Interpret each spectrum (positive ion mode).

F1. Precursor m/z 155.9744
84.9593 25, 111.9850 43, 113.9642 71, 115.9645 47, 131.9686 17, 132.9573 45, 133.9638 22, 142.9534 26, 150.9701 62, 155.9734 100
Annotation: Reads as inorganic or metal-containing ion. Confidence 0.80. RT 13.4 min.

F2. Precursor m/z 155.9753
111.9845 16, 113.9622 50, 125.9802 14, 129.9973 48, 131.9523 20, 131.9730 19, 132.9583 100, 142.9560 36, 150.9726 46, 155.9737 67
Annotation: Reads as inorganic or metal-containing ion. This scan alone may not settle the call. Confidence 0.74. RT 13.5 min.

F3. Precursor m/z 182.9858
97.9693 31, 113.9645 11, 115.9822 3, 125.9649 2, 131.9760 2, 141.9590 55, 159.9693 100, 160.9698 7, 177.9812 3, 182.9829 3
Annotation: Reads as inorganic or metal-containing ion. Confidence 0.80. RT 13.5 min.

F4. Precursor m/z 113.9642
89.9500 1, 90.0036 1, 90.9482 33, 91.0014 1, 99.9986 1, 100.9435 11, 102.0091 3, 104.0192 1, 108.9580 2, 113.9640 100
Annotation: Likely iron adduct ion: FeC2H4NO+. Confidence 0.96. RT 13.5 min.

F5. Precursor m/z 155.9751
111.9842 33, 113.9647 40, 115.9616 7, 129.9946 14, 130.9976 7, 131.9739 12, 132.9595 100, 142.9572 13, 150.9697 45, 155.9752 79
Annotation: Reads as inorganic or metal-containing ion. Confidence 0.80. RT 13.5 min.

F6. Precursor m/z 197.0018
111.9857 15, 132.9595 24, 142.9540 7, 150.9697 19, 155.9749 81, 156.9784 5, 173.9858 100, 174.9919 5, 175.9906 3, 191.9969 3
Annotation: Reads as inorganic or metal-containing ion. Confidence 0.80. RT 13.5 min.

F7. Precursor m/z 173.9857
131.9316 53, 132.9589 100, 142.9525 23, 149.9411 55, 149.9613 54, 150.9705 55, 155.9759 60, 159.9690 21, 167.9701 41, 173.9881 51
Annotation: Reads as inorganic or metal-containing ion. Confidence 0.80. RT 13.6 min.

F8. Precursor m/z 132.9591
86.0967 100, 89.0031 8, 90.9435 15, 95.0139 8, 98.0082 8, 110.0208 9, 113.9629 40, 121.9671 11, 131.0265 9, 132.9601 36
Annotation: Likely iron adduct ion: FeC2H5O3+. Confidence 0.97. RT 13.7 min.

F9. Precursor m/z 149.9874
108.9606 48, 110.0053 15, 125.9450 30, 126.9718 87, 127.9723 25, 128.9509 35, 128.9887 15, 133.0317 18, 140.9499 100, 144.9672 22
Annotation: Reads as inorganic or metal-containing ion. This scan alone may not settle the call. Confidence 0.75. RT 13.7 min.

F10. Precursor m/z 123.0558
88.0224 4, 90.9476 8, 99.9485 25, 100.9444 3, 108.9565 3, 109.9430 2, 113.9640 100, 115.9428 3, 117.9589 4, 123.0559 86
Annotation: Tentative composition C6H7N2O+. Much of the strong signal is not assigned to this ion. RT 13.7 min.

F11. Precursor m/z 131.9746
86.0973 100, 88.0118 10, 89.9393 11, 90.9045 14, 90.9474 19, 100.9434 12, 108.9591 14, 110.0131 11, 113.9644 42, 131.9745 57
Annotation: Likely iron adduct ion: FeC2H6NO2+. Confidence 0.95. RT 13.7 min.

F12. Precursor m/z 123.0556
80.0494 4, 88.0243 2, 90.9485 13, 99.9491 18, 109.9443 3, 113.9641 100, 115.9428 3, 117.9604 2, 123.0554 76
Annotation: Tentative composition C6H7N2O+. Much of the strong signal is not assigned to this ion. RT 13.8 min.

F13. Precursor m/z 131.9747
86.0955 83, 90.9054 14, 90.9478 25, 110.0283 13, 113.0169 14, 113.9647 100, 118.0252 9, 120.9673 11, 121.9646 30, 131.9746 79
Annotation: Reads as inorganic or metal-containing ion. Confidence 0.80. RT 13.8 min.

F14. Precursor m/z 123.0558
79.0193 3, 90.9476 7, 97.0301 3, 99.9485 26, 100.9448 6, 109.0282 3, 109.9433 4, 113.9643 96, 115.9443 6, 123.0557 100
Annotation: Tentative composition C6H7N2O+. Much of the strong signal is not assigned to this ion. RT 13.8 min.

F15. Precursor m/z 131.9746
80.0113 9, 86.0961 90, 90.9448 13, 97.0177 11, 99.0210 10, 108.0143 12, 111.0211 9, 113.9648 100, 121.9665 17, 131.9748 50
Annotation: Likely iron adduct ion: FeC2H6NO2+. Confidence 0.95. RT 13.8 min.

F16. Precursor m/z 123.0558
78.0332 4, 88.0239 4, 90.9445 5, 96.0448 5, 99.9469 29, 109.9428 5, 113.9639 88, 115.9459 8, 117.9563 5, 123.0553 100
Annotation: Tentative composition C6H7N2O+. RT 13.8 min.

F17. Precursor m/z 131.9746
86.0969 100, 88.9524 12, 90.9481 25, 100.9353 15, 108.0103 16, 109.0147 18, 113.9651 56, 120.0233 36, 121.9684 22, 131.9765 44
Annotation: Likely iron adduct ion: FeC2H6NO2+. This scan alone may not settle the call. Confidence 0.93. RT 13.8 min.

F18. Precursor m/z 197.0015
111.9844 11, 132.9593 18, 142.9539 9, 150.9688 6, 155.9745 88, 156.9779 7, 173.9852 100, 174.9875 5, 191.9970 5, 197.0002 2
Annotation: Reads as inorganic or metal-containing ion. Confidence 0.80. RT 13.8 min.

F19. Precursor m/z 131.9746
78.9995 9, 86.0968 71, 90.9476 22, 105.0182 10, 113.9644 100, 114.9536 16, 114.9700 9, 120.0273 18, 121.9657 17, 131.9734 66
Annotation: Likely iron adduct ion: FeC2H6NO2+. This scan alone may not settle the call. Confidence 0.93. RT 13.9 min.

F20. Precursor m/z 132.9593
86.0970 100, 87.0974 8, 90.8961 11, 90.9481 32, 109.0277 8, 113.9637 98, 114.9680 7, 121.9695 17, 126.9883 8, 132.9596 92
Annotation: Reads as inorganic or metal-containing ion. Confidence 0.80. RT 13.9 min.

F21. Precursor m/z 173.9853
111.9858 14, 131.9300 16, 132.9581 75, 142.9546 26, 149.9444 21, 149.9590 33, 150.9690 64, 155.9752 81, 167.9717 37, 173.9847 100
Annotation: Reads as inorganic or metal-containing ion. Confidence 0.80. RT 13.9 min.

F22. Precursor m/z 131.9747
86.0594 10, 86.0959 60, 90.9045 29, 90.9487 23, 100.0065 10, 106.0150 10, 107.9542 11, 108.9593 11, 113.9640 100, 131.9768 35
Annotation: Reads as inorganic or metal-containing ion. Confidence 0.80. RT 13.9 min.

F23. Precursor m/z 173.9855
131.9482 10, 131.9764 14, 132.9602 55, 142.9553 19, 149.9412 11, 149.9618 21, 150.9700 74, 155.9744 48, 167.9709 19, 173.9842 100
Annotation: Reads as inorganic or metal-containing ion. Confidence 0.80. RT 13.9 min.

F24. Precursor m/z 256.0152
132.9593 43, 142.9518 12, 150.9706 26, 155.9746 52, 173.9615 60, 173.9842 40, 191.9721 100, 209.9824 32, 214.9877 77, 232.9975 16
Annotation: Reads as inorganic or metal-containing ion. Confidence 0.80. RT 13.9 min.

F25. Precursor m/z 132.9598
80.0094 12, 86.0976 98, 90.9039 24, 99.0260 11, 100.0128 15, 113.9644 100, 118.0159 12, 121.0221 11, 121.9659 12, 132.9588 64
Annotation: Reads as inorganic or metal-containing ion. Confidence 0.80. RT 13.9 min.

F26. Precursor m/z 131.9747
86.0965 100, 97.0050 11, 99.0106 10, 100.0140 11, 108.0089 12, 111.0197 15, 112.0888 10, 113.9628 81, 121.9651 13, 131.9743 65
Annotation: Likely iron adduct ion: FeC2H6NO2+. Confidence 0.95. RT 13.9 min.

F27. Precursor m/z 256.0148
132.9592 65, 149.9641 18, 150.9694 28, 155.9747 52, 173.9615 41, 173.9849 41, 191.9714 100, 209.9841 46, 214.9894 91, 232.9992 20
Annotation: Reads as inorganic or metal-containing ion. Confidence 0.80. RT 14.0 min.

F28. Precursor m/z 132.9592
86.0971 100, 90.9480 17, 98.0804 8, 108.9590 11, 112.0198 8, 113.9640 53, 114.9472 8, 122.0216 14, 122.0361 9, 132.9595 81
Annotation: Reads as inorganic or metal-containing ion. This scan alone may not settle the call. Confidence 0.78. RT 14.0 min.

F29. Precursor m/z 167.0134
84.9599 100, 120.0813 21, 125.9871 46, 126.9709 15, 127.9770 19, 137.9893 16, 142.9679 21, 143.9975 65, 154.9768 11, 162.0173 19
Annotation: Reads as inorganic or metal-containing ion. This scan alone may not settle the call. Confidence 0.57. RT 14.0 min.

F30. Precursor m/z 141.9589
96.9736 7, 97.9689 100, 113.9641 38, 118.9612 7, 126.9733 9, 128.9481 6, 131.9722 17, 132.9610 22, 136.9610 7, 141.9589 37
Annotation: Reads as inorganic or metal-containing ion. Confidence 0.80. RT 14.1 min.

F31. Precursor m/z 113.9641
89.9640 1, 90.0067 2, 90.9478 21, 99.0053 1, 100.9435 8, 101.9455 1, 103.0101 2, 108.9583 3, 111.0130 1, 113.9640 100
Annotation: Likely iron adduct ion: FeC2H4NO+. Confidence 0.96. RT 14.1 min.

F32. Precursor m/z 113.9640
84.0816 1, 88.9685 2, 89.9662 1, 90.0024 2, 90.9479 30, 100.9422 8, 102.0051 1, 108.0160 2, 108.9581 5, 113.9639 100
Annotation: Likely iron adduct ion: FeC2H4NO+. Confidence 0.96. RT 14.1 min.

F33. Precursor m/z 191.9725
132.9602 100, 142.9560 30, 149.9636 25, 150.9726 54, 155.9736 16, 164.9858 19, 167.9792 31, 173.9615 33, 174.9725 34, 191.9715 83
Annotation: Tentative composition C5H4Cl2N3O+. Much of the strong signal is not assigned to this ion. RT 14.1 min.

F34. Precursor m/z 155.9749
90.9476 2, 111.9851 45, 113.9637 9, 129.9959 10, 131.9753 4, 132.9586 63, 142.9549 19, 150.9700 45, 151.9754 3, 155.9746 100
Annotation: Reads as inorganic or metal-containing ion. Confidence 0.80. RT 14.2 min.

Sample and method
Acquired on: maXis
Run type: blank
Dataset: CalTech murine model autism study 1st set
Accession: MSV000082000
